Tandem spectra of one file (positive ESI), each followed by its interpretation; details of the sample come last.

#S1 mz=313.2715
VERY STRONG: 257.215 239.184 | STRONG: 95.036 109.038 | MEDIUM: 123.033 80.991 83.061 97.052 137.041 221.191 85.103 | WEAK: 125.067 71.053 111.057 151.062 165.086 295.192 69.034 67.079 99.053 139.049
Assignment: The ion is C19H37O3+. A better scan would help confirm this. Much of the strong signal is not assigned to this ion. It comes off at 3806 s.

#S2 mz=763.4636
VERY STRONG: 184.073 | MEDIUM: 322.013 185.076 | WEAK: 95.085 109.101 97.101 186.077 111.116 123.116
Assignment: Fragments with one fitting formula: 109.101 C8H13+, 97.101 C7H13+, 95.085 C7H11+. Formula: undetermined. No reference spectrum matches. It comes off at 3807 s.

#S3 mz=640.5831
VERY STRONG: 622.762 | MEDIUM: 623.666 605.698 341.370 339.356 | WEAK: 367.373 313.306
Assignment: Ion formula probably C39H78NO5+. Much of the strong signal is not assigned to this ion. It comes off at 3810 s.

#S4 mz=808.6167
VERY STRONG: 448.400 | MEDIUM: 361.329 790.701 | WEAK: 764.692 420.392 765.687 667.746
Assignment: The ion is C47H87NO7P+. A better scan would help confirm this. It comes off at 3811 s.

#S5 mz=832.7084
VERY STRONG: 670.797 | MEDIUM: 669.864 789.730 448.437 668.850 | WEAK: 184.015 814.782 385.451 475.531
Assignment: Ion formula probably C48H96NO9+. What was isolated is the M+2 isotope of that ion. It comes off at 3814 s.

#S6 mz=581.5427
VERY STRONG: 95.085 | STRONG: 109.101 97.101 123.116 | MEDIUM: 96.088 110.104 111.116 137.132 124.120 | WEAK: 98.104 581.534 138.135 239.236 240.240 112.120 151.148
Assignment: Likely inorganic or metal-containing ion. A better scan would help confirm this. Estimated probability 0.64. It comes off at 3814 s.

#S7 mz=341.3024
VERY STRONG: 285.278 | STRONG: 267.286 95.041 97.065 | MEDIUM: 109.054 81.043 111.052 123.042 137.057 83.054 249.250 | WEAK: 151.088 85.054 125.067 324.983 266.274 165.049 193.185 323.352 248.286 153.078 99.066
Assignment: The ion is C21H41O3+. Much of the strong signal is not assigned to this ion. It comes off at 3819 s.

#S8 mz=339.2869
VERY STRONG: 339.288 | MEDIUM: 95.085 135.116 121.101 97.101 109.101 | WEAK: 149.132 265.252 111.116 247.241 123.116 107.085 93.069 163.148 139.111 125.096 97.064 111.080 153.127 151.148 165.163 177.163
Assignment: Likely formula C21H40O4 ([M+H-H2O]+, ion C21H39O3+). Estimated probability 0.84. It comes off at 3819 s.
Peak formulas, by exact mass: m/z 339.288 C21H39O3+ precursor; m/z 265.252 C18H33O+ (loss of C3H6O2); m/z 247.241 C18H31+ (loss of C3H8O3); m/z 177.163 C13H21+; m/z 165.163 C12H21+; m/z 163.148 C12H19+; m/z 153.127 C10H17O+; m/z 151.148 C11H19+; m/z 149.132 C11H17+; m/z 139.111 C9H15O+; m/z 135.116 C10H15+; m/z 125.096 C8H13O+; m/z 123.116 C9H15+; m/z 121.101 C9H13+; m/z 111.116 C8H15+; m/z 111.080 C7H11O+; m/z 109.101 C8H13+; m/z 107.085 C8H11+; m/z 97.101 C7H13+; m/z 97.064 C6H9O+; m/z 95.085 C7H11+; m/z 93.069 C7H9+

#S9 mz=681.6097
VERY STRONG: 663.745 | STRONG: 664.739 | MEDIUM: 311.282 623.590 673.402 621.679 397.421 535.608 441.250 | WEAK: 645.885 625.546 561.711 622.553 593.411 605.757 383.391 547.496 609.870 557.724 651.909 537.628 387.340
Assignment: Likely inorganic or metal-containing ion. Estimated probability 0.65. It comes off at 3824 s.

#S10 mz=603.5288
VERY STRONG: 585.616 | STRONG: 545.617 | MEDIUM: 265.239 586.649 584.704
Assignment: Likely inorganic or metal-containing ion. Estimated probability 0.65. It comes off at 3826 s.

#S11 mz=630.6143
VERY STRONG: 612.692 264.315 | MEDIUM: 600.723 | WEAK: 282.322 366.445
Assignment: The ion is C42H80NO2+. A better scan would help confirm this. Much of the strong signal is not assigned to this ion. It comes off at 3828 s.

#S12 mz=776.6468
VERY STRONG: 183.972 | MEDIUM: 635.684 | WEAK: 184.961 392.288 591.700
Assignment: Ion formula probably C44H91NO7P+. A better scan would help confirm this. Much of the strong signal is not assigned to this ion. It comes off at 3829 s.

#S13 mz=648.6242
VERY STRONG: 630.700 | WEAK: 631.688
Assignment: The ion is C42H82NO3+. A better scan would help confirm this. Much of the strong signal is not assigned to this ion. It comes off at 3830 s.

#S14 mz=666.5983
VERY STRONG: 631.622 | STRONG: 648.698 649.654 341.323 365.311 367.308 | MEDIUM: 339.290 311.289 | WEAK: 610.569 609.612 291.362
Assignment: Ion formula probably C41H80NO5+. Much of the strong signal is not assigned to this ion. It comes off at 3832 s.

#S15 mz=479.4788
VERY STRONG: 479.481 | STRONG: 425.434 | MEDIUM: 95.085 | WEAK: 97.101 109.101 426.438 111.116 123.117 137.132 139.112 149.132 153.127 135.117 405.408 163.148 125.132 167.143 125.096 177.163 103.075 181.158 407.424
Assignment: Ion formula probably C32H63O2+. Estimated probability 0.58. It comes off at 3833 s.
Peak formulas, by exact mass: m/z 479.481 C32H63O2+ precursor; m/z 425.434 C28H57O2+ (loss of C4H6); m/z 405.408 C28H53O+ (loss of C4H10O); m/z 181.158 C12H21O+; m/z 177.163 C13H21+; m/z 167.143 C11H19O+; m/z 163.148 C12H19+; m/z 153.127 C10H17O+; m/z 149.132 C11H17+; m/z 139.112 C9H15O+; m/z 137.132 C10H17+; m/z 135.117 C10H15+; m/z 125.132 C9H17+; m/z 125.096 C8H13O+; m/z 123.117 C9H15+; m/z 111.116 C8H15+; m/z 109.101 C8H13+; m/z 103.075 C5H11O2+; m/z 97.101 C7H13+; m/z 95.085 C7H11+

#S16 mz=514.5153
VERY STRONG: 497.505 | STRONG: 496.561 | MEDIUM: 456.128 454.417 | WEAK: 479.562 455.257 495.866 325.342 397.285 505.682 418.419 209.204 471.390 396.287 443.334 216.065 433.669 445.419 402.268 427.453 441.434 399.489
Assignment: Ion formula probably C32H68NO3+. A better scan would help confirm this. Much of the strong signal is not assigned to this ion. It comes off at 3835 s.

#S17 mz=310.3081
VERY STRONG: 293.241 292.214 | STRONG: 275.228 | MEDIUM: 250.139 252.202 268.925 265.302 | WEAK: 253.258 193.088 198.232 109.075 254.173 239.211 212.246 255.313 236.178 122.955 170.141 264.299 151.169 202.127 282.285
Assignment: Ion formula probably C20H40NO+. A better scan would help confirm this. It comes off at 3838 s.

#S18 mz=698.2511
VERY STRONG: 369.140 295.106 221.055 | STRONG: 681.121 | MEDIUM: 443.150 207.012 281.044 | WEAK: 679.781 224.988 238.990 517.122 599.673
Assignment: Likely siloxane background ion. A better scan would help confirm this. Estimated probability 0.93. It comes off at 3839 s.

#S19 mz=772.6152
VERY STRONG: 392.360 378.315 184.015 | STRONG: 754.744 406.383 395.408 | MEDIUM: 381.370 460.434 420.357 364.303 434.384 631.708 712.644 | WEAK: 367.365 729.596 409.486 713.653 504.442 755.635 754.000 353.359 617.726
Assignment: Ion formula probably C44H87NO7P+. A better scan would help confirm this. It comes off at 3842 s.

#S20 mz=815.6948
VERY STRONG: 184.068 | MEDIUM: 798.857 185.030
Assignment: The ion is C47H96N2O6P+. It comes off at 3851 s.

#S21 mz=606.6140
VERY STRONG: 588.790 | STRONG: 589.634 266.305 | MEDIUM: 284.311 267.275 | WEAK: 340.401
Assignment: The ion is C40H80NO2+. A better scan would help confirm this. Much of the strong signal is not assigned to this ion. It comes off at 3851 s.

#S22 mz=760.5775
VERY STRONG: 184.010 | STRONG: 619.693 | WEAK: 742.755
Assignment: Ion formula probably C42H83NO8P+. A better scan would help confirm this. It comes off at 3853 s.

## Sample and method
Organism or sample type: Homo sapiens
Mass spectrometer: LTQ Orbitrap Velos
Study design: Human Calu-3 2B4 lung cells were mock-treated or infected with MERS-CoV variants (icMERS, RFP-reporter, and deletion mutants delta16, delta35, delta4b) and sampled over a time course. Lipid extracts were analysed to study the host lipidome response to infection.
Method: lipidomics, positive mode
Treatment: MERS-CoV delta16 mutant infection
Time: 3 hours
Material: Calu-3 2B4 cells
Project: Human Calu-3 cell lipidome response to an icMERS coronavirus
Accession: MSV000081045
